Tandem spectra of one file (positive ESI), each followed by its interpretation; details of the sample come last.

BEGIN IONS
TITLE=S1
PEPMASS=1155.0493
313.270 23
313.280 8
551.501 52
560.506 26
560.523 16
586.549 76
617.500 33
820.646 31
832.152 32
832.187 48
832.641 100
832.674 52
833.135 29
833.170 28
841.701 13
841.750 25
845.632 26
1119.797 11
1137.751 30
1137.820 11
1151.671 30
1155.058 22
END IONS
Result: Ion formula C70H140NO10+; adduct and structure open. This ion alone may not settle the call. It comes off at 7.9 min.

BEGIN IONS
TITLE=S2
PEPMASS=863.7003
640.645 1
680.628 12
804.623 21 C46H88NNaO6P+ (loss of C3H9N)
860.919 1
863.700 100 C49H97N2NaO6P+ precursor
END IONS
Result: A weak lead: SM 44:2;O2, C49H97N2O6P, [M+Na]+. It comes off at 8.2 min.

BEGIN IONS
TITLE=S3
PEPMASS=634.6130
250.253 34 C17H32N+
262.252 3
268.264 4 C17H34NO+
598.591 9 C41H76NO+ (loss of 2 H2O)
616.605 100 C41H78NO2+ (loss of H2O)
634.614 31 C41H80NO3+ precursor
END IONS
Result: Ion C41H80NO3+, likely [M+H]+ of C41H79NO3; structure open. Class: Sphingolipids. It comes off at 8.3 min.

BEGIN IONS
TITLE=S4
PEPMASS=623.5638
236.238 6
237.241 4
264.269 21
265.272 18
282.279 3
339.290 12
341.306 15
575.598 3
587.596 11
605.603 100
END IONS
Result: Tentative composition C39H75O5+. Some main peaks are unassigned, so the spectrum may be mixed. It comes off at 8.5 min.

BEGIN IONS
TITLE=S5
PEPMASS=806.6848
339.293 3 C24H37N+•
507.402 12 C31H55O5+
509.417 5 C31H57O5+
519.439 11 C33H59O4+
521.456 13 C33H61O4+
533.419 3 C33H57O5+
535.435 22 C33H59O5+
537.453 4 C33H61O5+
545.459 5 C35H61O4+
547.476 13
549.488 7 C35H65O4+
561.449 5 C35H61O5+
563.467 9 C35H63O5+
573.484 15 C37H65O4+
575.504 6 C37H67O4+
591.511 3
746.600 4 C46H82O7+•
747.498 3
747.543 4
771.651 10 C49H87O6+ (loss of H2O + NH3)
789.663 4 C49H89O7+ (loss of NH3)
806.687 100 C49H92NO7+ precursor
END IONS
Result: Tentative composition C49H92NO7+. It comes off at 8.6 min.

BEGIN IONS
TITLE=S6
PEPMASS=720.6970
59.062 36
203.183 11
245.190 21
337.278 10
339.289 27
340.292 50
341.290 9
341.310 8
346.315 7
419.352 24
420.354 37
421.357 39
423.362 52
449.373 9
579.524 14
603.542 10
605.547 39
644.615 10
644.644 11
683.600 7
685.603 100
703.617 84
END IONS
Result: Not annotated. It comes off at 8.7 min.

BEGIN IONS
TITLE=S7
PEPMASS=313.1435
91.054 70 C7H7+
121.030 5
149.023 100 C8H5O3+
205.087 36 C12H13O3+
271.939 5
281.244 4
296.190 4
296.216 7
296.236 4
313.144 54 C19H21O4+ precursor
END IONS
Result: Likely Benzyl butyl phthalate, CCCCOC(=O)c1ccccc1C(=O)OCc1ccccc1 or a close isomer (C19H20O4, [M+H]+). Class: Benzene and substituted derivatives. It comes off at 8.7 min.
Possible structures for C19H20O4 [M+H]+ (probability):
- Benzyl butyl phthalate, CCCCOC(=O)c1ccccc1C(=O)OCc1ccccc1 (0.44)
- not listed (0.56)

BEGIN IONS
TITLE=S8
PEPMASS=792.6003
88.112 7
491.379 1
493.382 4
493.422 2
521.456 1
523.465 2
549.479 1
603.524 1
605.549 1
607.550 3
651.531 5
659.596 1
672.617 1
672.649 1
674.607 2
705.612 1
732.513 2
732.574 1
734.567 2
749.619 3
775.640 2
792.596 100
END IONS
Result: Fragments with one fitting formula: 88.112 C5H14N+. It comes off at 8.9 min.

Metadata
Sample origin: Homo sapiens
Sample metadata: dose: 200 µM oleate for 24 h; treatment: BSA-oleate; material: HuH-7_Lok liver cell line cells; genotype: vector control; strain: HuH-7_Lok; medium: delipidated serum DMEM
Project: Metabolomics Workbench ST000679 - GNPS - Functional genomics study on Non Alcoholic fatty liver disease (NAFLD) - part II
